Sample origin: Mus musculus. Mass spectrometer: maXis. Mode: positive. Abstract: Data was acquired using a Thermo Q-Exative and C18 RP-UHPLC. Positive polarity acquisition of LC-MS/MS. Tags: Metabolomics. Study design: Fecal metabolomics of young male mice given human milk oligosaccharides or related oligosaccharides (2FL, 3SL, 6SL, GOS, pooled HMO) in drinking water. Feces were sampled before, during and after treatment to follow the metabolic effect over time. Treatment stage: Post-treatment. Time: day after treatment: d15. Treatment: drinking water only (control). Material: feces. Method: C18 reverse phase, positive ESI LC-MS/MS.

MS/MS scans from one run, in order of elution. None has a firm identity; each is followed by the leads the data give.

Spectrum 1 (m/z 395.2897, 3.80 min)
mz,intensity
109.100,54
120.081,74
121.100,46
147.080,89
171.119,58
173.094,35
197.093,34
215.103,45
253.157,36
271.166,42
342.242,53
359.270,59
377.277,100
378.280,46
Tentative composition C22H39N2O4+. A better scan would help confirm this.

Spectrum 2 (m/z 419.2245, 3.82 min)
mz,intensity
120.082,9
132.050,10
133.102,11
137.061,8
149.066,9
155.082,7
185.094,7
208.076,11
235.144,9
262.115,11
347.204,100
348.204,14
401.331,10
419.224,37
Ion C18H36NaO9+, likely [M+Na]+ of C18H36O9; structure open. A better scan would help confirm this.
Peak formulas, by exact mass: 419.224 = precursor; 133.102 = C10H13+
Candidates for C18H36O9 [M+Na]+, with the chance of each: CCCOCCOCCOCCOCCOCCOCCOCCC(=O)O 4%; O=C(O)CCOCCCOCCCOCCCOCCCOCC(O)CO (in silico) 3%; CC(C)OCCOCCOCCOCCOCCOCCOCCC(=O)O 3%; not listed 90%

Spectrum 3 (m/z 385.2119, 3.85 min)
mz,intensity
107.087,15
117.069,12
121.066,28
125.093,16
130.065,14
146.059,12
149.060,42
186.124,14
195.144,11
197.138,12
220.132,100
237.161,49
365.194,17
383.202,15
Tentative composition C22H29N2O4+.
Peak formulas, by exact mass: 237.161 = C13H21N2O2+; 220.132 = C13H18NO2+; 149.060 = C9H9O2+; 130.065 = C9H8N+

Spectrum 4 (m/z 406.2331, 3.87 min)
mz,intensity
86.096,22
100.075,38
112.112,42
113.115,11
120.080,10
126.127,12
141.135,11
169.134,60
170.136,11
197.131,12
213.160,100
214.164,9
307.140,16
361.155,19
Tentative composition C21H32N3O5+.
Peak formulas, by exact mass: 307.140 = C16H21NO5+•; 213.160 = C11H21N2O2+; 197.131 = C15H17+; 169.134 = C9H17N2O+; 126.127 = C8H16N+; 120.080 = C8H10N+; 112.112 = C7H14N+; 100.075 = C5H10NO+; 86.096 = C5H12N+

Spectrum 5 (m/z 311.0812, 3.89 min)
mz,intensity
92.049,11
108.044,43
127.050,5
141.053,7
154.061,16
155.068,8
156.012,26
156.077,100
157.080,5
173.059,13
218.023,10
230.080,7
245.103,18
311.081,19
Likely Sulfadimethoxine, COc1cc(NS(=O)(=O)c2ccc(N)cc2)nc(OC)n1 (C12H14N4O4S, [M+H]+). Likely class: Benzene and substituted derivatives.
Peak formulas, by exact mass: 311.081 = precursor; 245.103 = C12H13N4O2+ (loss of H2O2S); 218.023 = C6H8N3O4S+ (loss of C6H7N); 156.077 = C6H10N3O2+; 156.012 = C6H6NO2S+; 154.061 = C6H8N3O2+; 127.050 = C5H7N2O2+; 108.044 = C6H6NO+; 92.049 = C6H6N+
Candidates for C12H14N4O4S [M+H]+, with the chance of each: Sulfadimethoxine, COc1cc(NS(=O)(=O)c2ccc(N)cc2)nc(OC)n1 78%; sulphamoprine, COc1cc(OC)nc(NS(=O)(=O)c2ccc(N)cc2)n1 9%; Sulfadoxine, COc1ncnc(NS(=O)(=O)c2ccc(N)cc2)c1OC 5%; not listed 8%

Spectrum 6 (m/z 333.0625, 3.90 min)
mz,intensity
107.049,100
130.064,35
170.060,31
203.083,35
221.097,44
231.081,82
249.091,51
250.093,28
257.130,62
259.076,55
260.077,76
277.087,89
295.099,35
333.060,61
Tentatively Sulfadimethoxine, COc1cc(NS(=O)(=O)c2ccc(N)cc2)nc(OC)n1 (C12H14N4O4S, [M+Na]+). Another ion of the same compound would help confirm this.
Peak formulas, by exact mass: 333.060 = precursor; 260.077 = C11H13N2NaO4+•; 259.076 = C11H14N3NaOS+•; 250.093 = C12H14N2O4+•; 231.081 = C10H14N3NaS+•; 203.083 = C11H11N2O2+; 130.064 = C9H8N+; 107.049 = C7H7O+

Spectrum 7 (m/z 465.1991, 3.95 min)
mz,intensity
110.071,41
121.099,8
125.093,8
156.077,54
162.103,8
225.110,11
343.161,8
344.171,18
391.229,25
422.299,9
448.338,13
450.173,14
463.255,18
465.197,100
Ion C24H30N2NaO6+, likely [M+Na]+ of C24H30N2O6; structure open. Another ion of the same compound would help confirm this.
Peak formulas, by exact mass: 465.197 = precursor; 450.173 = C23H27N2NaO6+•; 343.161 = C17H24N2NaO4+; 225.110 = C10H18NaO4+; 162.103 = C11H14O+•; 125.093 = C6H14NaO+

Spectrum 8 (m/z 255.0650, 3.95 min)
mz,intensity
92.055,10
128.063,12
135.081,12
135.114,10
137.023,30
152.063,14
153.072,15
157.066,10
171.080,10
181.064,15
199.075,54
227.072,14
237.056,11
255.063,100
Precursor loses C2H2O3 to 181.064. Tentative formulas, best first: C15H11O4+ (53% of fragment height). If right, neutral C15H10O4, [M+H]+. Under C15H11O4+: fragment formulas: 199.075 C13H11O2+, 181.064 C13H9O+, 171.080 C12H11O+, 137.023 C7H5O3+.

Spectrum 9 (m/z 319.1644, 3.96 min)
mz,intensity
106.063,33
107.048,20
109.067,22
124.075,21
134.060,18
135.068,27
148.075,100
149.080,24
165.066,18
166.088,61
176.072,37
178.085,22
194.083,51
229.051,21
Tentative composition C17H23N2O4+. A better scan would help confirm this.

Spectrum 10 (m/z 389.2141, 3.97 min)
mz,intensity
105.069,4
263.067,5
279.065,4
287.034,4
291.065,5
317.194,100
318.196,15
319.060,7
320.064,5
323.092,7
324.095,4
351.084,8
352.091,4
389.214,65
Ion C17H34NaO8+, likely [M+Na]+ of C17H34O8; structure open.
Peak formulas, by exact mass: 389.214 = precursor; 105.069 = C8H9+
Candidates for C17H34O8 [M+Na]+, with the chance of each: CCCCOCCOCCOCCOCCOCCOCCC(=O)O 28%; not listed 72%

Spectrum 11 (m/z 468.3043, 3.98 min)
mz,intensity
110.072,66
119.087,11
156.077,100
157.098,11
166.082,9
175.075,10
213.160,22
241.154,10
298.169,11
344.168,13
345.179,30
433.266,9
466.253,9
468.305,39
Tentative composition C24H42N3O6+. A better scan would help confirm this.
Peak formulas, by exact mass: 468.305 = precursor; 241.154 = C12H21N2O3+; 213.160 = C11H21N2O2+; 175.075 = C11H11O2+; 166.082 = C4H12N3O4+; 156.077 = C6H10N3O2+; 110.072 = C5H8N3+

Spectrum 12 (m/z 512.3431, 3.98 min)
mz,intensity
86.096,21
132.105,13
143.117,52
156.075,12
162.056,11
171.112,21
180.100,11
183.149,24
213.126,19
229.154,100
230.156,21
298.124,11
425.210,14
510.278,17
Tentative composition C25H46N5O6+.
Peak formulas, by exact mass: 229.154 = C11H21N2O3+; 213.126 = C13H15N3+•; 183.149 = C10H19N2O+; 171.112 = C8H15N2O2+; 162.056 = C9H8NO2+; 143.117 = C7H15N2O+; 86.096 = C5H12N+

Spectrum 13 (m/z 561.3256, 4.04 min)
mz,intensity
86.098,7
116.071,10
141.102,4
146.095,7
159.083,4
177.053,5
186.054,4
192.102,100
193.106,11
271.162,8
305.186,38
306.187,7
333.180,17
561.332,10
Ion C29H45N4O7+, likely [M+H]+ of C29H44N4O7; structure open.
Peak formulas, by exact mass: 561.332 = precursor; 333.180 = C18H25N2O4+; 305.186 = C17H25N2O3+; 271.162 = C8H23N4O6+; 192.102 = C11H14NO2+; 186.054 = C11H8NO2+; 141.102 = C7H13N2O+; 116.071 = C5H10NO2+

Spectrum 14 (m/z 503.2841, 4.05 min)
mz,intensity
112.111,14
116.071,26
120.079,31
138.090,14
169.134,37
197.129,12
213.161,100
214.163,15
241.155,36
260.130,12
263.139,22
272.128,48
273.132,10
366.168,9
Ion C26H39N4O6+, likely [M+H]+ of C26H38N4O6; structure open. A better scan would help confirm this.
Peak formulas, by exact mass: 366.168 = C17H24N3O6+; 272.128 = C16H18NO3+; 263.139 = C14H19N2O3+; 260.130 = C18H16N2+•; 241.155 = C12H21N2O3+; 213.161 = C11H21N2O2+; 197.129 = C10H17N2O2+; 169.134 = C9H17N2O+; 138.090 = C6H10N4+•; 116.071 = C5H10NO2+; 112.111 = C7H14N+

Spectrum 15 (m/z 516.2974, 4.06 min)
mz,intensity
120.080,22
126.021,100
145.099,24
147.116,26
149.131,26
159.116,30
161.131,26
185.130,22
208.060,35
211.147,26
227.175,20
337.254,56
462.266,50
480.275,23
Ion C26H46NO7S+, likely [M+H]+ of C26H45NO7S; structure open. Likely class: Steroids and steroid derivatives.
Peak formulas, by exact mass: 480.275 = C26H42NO5S+ (loss of 2 H2O); 462.266 = C26H40NO4S+ (loss of 3 H2O); 211.147 = C16H19+; 208.060 = C10H10NO4+; 159.116 = C12H15+; 147.116 = C11H15+; 126.021 = C2H8NO3S+; 120.080 = C8H10N+
Candidates for C26H45NO7S [M+H]+, with the chance of each: taurohyocholic acid, CC(CCC(=O)NCCS(=O)(=O)O)C1CCC2C3C(O)C(O)C4CC(O)CCC4(C)C3CCC12C 24%; CC(CCC(=O)NCCS(=O)(=O)O)C1CCC2C3(O)CCC4CC(O)CCC4(C)C3CC(O)C12C 4%; not listed 72%

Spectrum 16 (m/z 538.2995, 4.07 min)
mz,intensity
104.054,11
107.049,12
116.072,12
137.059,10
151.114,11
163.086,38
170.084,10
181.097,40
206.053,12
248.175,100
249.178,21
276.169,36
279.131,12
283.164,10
No annotation.

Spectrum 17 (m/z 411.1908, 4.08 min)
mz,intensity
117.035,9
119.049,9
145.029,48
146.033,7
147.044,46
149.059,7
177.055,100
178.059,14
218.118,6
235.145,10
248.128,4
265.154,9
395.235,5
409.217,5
Likely COc1cc(C=CC(=O)NCCCCNC(=O)C=Cc2ccc(O)cc2)ccc1O (C23H26N2O5, [M+H]+). Likely class: Cinnamic acids and derivatives.
Peak formulas, by exact mass: 265.154 = C14H21N2O3+; 248.128 = C14H18NO3+; 235.145 = C13H19N2O2+; 218.118 = C13H16NO2+; 177.055 = C10H9O3+ feruloyl acylium; 149.059 = C9H9O2+; 147.044 = C9H7O2+ coumaroyl acylium; 145.029 = C9H5O2+; 119.049 = C8H7O+
Candidates for C23H26N2O5 [M+H]+, with the chance of each: COc1cc(C=CC(=O)NCCCCNC(=O)C=Cc2ccc(O)cc2)ccc1O 70%; Coumaroyl feruloylputrescine, COc1cc(C=CC(=O)N(CCCCN)C(=O)C=Cc2ccc(O)cc2)ccc1O 4%; not listed 26%

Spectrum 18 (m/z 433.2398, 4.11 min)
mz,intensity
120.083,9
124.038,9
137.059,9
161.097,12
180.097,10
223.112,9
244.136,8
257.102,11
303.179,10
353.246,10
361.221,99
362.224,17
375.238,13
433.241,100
Tentative composition C19H38NaO9+. A better scan would help confirm this.
Peak formulas, by exact mass: 433.241 = precursor; 375.238 = C19H35O7+ (loss of H3NaO2); 223.112 = C16H15O+; 137.059 = C8H9O2+
Candidates for C19H38O9 [M+Na]+, with the chance of each: CCCCOCCOCCOCCOCCOCCOCCOCCC(=O)O 16%; not listed 84%

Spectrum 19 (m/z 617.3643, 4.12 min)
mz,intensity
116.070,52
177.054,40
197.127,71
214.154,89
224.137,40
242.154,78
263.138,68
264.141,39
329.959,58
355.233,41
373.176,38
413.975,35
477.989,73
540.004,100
Ion C31H49N6O7+, likely [M+H]+ of C31H48N6O7; structure open. Likely class: Polypeptides. A better scan would help confirm this.
Peak formulas, by exact mass: 373.176 = C20H25N2O5+; 355.233 = C17H31N4O4+; 242.154 = C16H20NO+; 214.154 = C10H20N3O2+; 197.127 = C10H17N2O2+; 177.054 = C10H9O3+; 116.070 = C5H10NO2+

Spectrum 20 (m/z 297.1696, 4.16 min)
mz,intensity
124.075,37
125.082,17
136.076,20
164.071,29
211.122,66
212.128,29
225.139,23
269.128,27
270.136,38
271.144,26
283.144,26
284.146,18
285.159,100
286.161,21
By mass alone: 136.076 C8H10NO+.

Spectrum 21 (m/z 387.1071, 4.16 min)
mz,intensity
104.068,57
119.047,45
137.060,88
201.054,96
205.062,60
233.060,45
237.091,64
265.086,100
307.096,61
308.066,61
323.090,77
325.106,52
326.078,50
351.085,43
[M+H]+ of C20H18O8; a weak lead is DCA-CC, COc1cc(C2Oc3c(OC)cc(C=CC(=O)O)cc3C2C(=O)O)ccc1O or something close to it.
Peak formulas, by exact mass: 351.085 = C20H15O6+ (loss of 2 H2O); 326.078 = C18H14O6+•; 325.106 = C19H17O5+ (loss of CH2O3); 323.090 = C19H15O5+ (loss of CH2O2 + H2O); 308.066 = C18H12O5+•; 307.096 = C19H15O4+ (loss of CH4O4); 265.086 = C17H13O3+; 237.091 = C16H13O2+; 233.060 = C16H9O2+; 201.054 = C12H9O3+; 137.060 = C8H9O2+
Candidates for C20H18O8 [M+H]+, with the chance of each: DCA-CC, COc1cc(C2Oc3c(OC)cc(C=CC(=O)O)cc3C2C(=O)O)ccc1O 26%; COc1cc(C=C(C(=O)O)C(=Cc2ccc(O)c(OC)c2)C(=O)O)ccc1O 19%; COc1cc(C=C2C(=O)OC(c3ccc(O)c(OC)c3)C2C(=O)O)ccc1O 5%; COc1cc(C=C(C(=O)O)c2c(C=CC(=O)O)ccc(OC)c2O)ccc1O 5%; not listed 45%

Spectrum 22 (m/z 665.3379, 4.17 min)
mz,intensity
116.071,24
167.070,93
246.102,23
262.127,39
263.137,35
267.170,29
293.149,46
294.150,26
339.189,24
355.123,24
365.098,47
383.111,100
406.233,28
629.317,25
Precursor loses 2 H2O to 629.317. By mass alone: 116.071 C5H10NO2+.

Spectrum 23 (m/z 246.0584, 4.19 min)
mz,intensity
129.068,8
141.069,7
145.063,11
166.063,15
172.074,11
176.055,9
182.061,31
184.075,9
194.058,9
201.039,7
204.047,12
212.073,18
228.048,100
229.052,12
Ion C13H12NO2S+, likely [M+H]+ of C13H11NO2S; structure open. A better scan would help confirm this.
Peak formulas, by exact mass: 228.048 = C13H10NOS+ (loss of H2O); 204.047 = C11H10NOS+ (loss of C2H2O); 184.075 = C12H10NO+ (loss of CH2OS); 172.074 = C11H10NO+ (loss of C2H2OS); 141.069 = C11H9+

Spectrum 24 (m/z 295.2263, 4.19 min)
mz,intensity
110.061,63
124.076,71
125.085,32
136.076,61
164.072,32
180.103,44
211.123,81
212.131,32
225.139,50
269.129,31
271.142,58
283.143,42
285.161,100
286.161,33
Tentative composition C18H31O3+. A better scan would help confirm this. Much of the strong signal is not assigned to this ion.

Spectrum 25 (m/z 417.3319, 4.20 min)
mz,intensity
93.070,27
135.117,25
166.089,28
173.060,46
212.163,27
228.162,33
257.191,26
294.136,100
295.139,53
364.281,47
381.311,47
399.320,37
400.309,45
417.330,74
Precursor loses H2O to 399.320, 2 H2O to 381.311. By mass alone: 135.117 C10H15+, 93.070 C7H9+.

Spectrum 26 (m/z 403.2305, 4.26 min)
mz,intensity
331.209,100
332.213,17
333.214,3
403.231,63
Ion C18H36NaO8+, likely [M+Na]+ of C18H36O8; structure open.
Candidates for C18H36O8 [M+Na]+, with the chance of each: CC(O)COC(C)COC(C)COC(C)COC(C)COCCC(=O)O 30%; CCC(C)COCCOCCOCCOCCOCCOCCC(=O)O 12%; CC(O)COC(C)COC(C)COC(C)COC(C)COC(C)C(=O)O (in silico) 3%; not listed 55%

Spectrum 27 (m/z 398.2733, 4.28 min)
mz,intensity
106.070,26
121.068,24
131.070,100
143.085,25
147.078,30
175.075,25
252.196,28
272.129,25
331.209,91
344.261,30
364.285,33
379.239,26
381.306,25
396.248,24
Tentative composition C18H40NO8+. Another ion of the same compound would help confirm this.

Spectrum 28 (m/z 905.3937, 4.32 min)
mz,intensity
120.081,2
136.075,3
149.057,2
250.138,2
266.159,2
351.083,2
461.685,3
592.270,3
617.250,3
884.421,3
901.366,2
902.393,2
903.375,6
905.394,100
Tentative composition C49H54N8NaO8+. A better scan would help confirm this.
Peak formulas, by exact mass: 905.394 = precursor; 136.075 = C8H10NO+; 120.081 = C8H10N+

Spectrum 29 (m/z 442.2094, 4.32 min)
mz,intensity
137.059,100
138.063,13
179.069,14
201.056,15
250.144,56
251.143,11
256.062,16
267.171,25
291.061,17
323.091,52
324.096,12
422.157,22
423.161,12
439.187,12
Not annotated.
